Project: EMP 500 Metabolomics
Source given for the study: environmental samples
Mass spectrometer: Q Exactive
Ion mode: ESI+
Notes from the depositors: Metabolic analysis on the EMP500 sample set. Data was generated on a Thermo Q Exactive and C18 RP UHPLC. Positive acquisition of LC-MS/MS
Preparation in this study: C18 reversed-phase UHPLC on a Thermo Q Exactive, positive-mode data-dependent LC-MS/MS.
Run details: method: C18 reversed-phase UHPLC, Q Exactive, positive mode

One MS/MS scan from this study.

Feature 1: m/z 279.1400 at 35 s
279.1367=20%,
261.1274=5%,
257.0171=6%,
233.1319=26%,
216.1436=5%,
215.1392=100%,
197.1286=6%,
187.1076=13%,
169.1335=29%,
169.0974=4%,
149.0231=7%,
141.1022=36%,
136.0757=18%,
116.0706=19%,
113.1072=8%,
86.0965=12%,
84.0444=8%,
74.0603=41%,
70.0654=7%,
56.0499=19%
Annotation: C11H23N2O4S+; most likely C11H22N2O4S as [M+H]+. No structure assigned. Confidence 0.72.
Peak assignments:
- 56.0499: C3H6N+
- 70.0654: C4H8N+
- 74.0603: C3H8NO+
- 84.0444: C4H6NO+
- 86.0965: C5H12N+
- 113.1072: C6H13N2+
- 116.0706: C5H10NO2+
- 136.0757: C8H10NO+
- 141.1022: C7H13N2O+
- 149.0231: C8H5O3+
- 169.0974: C8H13N2O2+
- 169.1335: C9H17N2O+
- 187.1076: C8H15N2O3+
- 197.1286: C10H17N2O2+
- 215.1392: C10H19N2O3+
- 233.1319: C10H21N2O2S+
- 261.1274: C11H21N2O3S+
- 279.1367: C11H23N2O4S+ precursor
